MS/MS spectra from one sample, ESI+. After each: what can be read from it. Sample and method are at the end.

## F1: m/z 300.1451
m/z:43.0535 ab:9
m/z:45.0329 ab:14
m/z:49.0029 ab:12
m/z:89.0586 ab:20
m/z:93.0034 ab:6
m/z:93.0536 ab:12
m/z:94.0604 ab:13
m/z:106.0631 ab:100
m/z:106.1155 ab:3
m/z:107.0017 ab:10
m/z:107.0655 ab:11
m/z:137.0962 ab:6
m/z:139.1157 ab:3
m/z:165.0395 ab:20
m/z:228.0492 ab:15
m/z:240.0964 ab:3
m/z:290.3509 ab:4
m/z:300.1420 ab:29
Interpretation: Ranked ion formulas (unconfirmed): C14H22NO6+, score 0.15. Low-mass fragments fit 137.0962 C9H13O+, 45.0329 C2H5O+, 43.0535 C3H7+. Eluted at 8.7 min.

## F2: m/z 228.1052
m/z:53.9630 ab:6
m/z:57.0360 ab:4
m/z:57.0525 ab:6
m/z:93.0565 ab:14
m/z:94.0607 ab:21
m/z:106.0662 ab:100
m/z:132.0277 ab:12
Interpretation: The ion is C11H18NO2S+. A better scan would help confirm this. Eluted at 8.5 min.

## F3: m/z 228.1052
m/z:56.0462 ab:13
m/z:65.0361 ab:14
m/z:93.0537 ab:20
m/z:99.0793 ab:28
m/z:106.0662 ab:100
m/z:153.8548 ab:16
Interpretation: Ion formula probably C11H18NO2S+. A better scan would help confirm this. Eluted at 8.7 min.

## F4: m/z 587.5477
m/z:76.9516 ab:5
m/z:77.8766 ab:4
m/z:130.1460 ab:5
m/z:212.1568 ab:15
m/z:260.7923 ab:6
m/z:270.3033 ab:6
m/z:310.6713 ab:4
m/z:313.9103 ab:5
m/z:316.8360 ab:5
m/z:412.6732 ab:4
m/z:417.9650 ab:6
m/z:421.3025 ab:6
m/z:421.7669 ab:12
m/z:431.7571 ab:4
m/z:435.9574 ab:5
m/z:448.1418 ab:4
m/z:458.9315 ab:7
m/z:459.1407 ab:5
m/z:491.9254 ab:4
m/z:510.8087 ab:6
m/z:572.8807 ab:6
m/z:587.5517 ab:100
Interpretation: Likely inorganic or metal-containing ion. Estimated probability 0.65. Eluted at 8.6 min.

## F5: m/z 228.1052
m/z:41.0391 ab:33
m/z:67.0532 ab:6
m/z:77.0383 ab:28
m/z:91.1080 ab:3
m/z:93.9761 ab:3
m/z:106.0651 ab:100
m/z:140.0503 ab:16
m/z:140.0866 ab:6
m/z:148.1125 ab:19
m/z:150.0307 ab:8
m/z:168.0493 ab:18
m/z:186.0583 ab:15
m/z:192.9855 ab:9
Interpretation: Ion C11H18NO2S+, likely [M+H]+ of C11H17NO2S; structure open. Estimated probability 0.74. Eluted at 8.3 min.
Peak assignments: m/z 41.0391 C3H5+; m/z 77.0383 C6H5+; m/z 106.0651 C7H8N+; m/z 148.1125 C10H14N+ (loss of CH4O2S); m/z 186.0583 C8H12NO2S+ (loss of C3H6)

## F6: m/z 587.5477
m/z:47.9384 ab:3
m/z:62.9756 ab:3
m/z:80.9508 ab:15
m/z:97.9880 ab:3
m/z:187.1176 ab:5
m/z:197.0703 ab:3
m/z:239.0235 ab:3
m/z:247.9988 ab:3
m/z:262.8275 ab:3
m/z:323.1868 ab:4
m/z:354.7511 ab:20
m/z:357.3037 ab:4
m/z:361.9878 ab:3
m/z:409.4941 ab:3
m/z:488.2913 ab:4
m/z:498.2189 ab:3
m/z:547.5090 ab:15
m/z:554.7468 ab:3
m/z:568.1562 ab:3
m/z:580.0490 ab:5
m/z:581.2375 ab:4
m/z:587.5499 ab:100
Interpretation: Ion formula probably C36H72N2NaO2+. This ion alone may not settle the call. Eluted at 8.1 min.

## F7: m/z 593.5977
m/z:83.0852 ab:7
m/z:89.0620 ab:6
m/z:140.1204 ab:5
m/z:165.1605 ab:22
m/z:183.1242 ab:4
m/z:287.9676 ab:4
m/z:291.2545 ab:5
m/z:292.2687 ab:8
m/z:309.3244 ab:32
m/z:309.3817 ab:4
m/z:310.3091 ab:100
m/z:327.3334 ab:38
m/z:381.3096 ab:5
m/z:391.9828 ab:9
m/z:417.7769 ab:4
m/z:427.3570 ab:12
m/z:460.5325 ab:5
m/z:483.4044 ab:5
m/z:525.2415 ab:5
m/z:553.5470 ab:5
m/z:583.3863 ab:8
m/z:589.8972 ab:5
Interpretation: [M+H]+ of C38H76N2O2; a weak lead is CCCCCCCCCCCCCCCCCC(=O)NCCNC(=O)CCCCCCCCCCCCCCCCC or something close to it. Eluted at 8.4 min.

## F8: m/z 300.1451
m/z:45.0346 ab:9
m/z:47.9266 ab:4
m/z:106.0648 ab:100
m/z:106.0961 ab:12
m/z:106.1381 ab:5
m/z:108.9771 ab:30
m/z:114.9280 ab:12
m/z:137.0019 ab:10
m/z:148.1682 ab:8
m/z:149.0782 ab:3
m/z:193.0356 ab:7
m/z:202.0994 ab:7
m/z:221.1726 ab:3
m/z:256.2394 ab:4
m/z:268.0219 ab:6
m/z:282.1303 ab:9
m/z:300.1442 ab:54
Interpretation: Ranked ion formulas (unconfirmed): C14H22NO6+, score 0.09. Low-mass fragments fit 106.0648 C7H8N+. Eluted at 9.3 min.

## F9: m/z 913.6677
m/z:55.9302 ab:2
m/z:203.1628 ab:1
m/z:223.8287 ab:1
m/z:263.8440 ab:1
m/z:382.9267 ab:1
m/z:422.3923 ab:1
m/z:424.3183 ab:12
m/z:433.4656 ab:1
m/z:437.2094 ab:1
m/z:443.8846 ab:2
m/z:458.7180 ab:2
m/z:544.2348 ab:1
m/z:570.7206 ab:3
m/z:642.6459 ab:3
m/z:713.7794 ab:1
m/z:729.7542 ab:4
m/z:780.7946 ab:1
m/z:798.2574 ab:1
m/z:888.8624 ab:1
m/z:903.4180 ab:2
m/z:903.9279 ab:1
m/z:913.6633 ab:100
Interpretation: The ion is C57H94KO6+. This ion alone may not settle the call. Eluted at 8.9 min.

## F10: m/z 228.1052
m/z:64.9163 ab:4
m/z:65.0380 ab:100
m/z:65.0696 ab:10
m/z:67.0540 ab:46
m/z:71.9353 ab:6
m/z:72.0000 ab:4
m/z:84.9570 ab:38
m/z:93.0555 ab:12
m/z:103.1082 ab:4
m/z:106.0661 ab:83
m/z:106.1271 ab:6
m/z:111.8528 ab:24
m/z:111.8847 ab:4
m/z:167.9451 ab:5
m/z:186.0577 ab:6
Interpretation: Ion formula probably C11H18NO2S+. Eluted at 9.0 min.

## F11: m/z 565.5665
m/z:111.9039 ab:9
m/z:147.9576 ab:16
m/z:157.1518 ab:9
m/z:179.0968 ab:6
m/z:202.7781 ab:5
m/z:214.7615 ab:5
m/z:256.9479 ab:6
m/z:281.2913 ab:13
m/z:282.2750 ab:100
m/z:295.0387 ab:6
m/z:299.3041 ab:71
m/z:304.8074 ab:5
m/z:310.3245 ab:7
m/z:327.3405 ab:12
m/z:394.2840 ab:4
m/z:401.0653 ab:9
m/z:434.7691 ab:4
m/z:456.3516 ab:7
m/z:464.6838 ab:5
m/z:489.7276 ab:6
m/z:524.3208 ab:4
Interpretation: Ion formula probably C36H73N2O2+. Some main peaks are unassigned, so the spectrum may be mixed. Eluted at 8.8 min.

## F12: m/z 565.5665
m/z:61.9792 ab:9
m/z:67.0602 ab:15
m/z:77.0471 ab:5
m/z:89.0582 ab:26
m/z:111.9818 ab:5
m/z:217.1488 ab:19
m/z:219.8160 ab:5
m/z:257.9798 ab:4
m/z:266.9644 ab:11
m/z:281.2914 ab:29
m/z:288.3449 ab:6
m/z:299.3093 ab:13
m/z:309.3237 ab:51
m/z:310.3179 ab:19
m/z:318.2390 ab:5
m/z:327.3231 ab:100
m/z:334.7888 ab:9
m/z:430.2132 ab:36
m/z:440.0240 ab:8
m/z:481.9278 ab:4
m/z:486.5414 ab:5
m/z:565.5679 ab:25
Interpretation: Ion formula probably C36H73N2O2+. A better scan would help confirm this. Eluted at 8.5 min.

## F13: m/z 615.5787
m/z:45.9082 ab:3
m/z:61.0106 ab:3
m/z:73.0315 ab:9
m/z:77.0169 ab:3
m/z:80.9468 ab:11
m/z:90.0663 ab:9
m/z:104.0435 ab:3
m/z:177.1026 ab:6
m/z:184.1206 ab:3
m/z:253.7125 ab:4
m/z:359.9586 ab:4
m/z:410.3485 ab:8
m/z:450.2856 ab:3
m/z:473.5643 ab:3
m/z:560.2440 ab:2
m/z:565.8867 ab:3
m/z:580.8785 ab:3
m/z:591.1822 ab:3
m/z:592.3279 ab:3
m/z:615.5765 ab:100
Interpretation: Ion formula probably C38H76N2NaO2+. This ion alone may not settle the call. Eluted at 8.4 min.

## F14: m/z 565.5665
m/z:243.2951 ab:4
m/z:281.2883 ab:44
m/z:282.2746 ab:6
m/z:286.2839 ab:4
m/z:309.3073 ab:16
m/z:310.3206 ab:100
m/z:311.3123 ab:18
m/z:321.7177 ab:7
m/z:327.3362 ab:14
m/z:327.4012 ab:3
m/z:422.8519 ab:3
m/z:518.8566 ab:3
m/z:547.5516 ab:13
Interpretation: Ion formula probably C36H73N2O2+. A better scan would help confirm this. Eluted at 8.3 min.

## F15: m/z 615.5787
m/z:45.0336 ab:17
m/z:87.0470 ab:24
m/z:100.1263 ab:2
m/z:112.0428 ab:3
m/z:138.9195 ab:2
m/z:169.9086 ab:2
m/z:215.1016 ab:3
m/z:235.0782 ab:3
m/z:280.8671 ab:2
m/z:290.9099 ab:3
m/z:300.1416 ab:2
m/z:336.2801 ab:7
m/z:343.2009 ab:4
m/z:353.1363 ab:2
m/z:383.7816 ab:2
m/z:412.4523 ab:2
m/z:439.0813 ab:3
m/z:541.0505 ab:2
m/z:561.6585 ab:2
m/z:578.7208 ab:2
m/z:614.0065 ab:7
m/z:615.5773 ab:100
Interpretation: Ion formula probably C38H76N2NaO2+. This ion alone may not settle the call. Eluted at 8.6 min.

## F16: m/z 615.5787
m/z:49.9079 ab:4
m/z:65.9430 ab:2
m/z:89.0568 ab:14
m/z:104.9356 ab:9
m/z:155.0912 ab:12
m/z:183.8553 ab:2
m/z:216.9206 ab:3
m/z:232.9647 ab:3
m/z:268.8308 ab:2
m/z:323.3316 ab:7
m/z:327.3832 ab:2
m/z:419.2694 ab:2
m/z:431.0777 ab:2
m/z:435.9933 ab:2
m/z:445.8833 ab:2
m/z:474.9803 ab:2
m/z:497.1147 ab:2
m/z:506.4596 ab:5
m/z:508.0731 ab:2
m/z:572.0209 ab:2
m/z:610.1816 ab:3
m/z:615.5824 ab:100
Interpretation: Ion formula probably C38H76N2NaO2+. This ion alone may not settle the call. Eluted at 8.3 min.

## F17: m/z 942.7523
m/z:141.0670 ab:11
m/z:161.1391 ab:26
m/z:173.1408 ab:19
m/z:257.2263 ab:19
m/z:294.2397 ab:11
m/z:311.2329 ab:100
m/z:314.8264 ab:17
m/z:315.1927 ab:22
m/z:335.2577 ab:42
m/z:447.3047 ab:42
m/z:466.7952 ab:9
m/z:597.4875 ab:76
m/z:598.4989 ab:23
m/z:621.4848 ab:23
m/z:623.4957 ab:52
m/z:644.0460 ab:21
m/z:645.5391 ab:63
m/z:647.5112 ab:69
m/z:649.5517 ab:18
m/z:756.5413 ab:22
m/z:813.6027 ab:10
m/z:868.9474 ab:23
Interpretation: Ion formula probably C61H100NO6+. Eluted at 9.1 min.

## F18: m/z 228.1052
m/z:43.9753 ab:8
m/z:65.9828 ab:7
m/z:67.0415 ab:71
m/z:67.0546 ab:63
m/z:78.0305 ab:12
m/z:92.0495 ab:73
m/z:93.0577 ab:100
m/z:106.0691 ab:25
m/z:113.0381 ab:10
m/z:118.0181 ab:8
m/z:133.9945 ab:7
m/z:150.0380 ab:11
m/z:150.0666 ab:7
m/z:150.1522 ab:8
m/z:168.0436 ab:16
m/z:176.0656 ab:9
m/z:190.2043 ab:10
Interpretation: Ion formula probably C11H18NO2S+. Estimated probability 0.65. Eluted at 8.2 min.
Peak assignments: m/z 67.0546 C5H7+; m/z 92.0495 C6H6N+; m/z 93.0577 C6H7N+•; m/z 106.0691 C4H12NS+; m/z 113.0381 C9H5+; m/z 150.0380 C8H8NS+ (loss of C3H10O2)

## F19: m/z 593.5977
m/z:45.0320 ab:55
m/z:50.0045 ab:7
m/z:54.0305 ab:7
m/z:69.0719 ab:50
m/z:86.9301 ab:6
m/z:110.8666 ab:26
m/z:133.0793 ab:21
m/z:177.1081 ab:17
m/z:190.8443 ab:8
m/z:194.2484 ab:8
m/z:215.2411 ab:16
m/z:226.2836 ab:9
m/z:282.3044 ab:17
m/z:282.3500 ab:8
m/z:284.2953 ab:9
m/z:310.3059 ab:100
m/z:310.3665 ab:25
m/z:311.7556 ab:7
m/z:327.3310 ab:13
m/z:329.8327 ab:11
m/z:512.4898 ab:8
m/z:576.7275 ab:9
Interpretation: Ion C38H77N2O2+, likely [M+H]+ of C38H76N2O2; structure open. Some main peaks are unassigned, so the spectrum may be mixed. Eluted at 8.1 min.

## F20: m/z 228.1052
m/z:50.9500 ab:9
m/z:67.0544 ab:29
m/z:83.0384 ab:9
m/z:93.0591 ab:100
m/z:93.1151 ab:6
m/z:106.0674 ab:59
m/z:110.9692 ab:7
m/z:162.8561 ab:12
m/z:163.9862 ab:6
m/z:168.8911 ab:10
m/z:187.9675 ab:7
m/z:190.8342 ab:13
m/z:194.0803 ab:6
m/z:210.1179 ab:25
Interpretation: Ion formula probably C11H18NO2S+. A better scan would help confirm this. Some main peaks are unassigned, so the spectrum may be mixed. Eluted at 8.6 min.

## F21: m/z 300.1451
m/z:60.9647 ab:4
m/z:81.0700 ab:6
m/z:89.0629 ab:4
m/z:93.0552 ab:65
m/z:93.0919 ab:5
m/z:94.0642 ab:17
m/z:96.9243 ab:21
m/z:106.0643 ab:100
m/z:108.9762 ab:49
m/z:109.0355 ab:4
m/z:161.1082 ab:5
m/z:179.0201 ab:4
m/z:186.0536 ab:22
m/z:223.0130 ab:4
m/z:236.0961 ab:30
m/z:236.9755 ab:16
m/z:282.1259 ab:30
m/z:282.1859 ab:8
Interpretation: Ranked ion formulas (unconfirmed): C14H22NO6+, score 0.14. Low-mass fragments fit 106.0643 C7H8N+, 93.0552 C3H9O3+, 81.0700 C6H9+. Eluted at 9.0 min.

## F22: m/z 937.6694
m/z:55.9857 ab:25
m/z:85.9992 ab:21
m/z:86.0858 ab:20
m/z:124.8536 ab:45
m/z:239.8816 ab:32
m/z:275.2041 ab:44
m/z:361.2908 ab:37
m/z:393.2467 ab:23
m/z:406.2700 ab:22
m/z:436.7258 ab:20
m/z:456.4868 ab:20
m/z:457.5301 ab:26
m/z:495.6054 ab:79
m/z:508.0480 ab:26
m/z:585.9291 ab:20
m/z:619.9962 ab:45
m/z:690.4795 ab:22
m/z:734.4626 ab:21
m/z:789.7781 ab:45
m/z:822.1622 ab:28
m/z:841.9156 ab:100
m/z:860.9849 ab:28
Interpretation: Ion formula probably C59H94KO6+. This ion alone may not settle the call. Some main peaks are unassigned, so the spectrum may be mixed. Eluted at 8.8 min.

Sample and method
Source: Mus musculus
Preparation in this study: Plasma lipidomics by CSH column LC-QTOF (Agilent 6530B), positive mode, MS/MS of pooled samples.
Study design: Plasma from NOD mice that progressed to type 1 diabetes or stayed non-diabetic was profiled by metabolomics and lipidomics to find biomarkers of beta-cell destruction and disease progression.
Material: plasma
Health: diabetic
Strain: NOD
Method: CSH lipidomics, positive mode, MS/MS, Agilent 6530B QTOF
Study: Metabolomics Workbench ST000075 - GNPS - Combined Metabolomics and Lipidomics of Type 1 Diabetes (QTOF)
Accession: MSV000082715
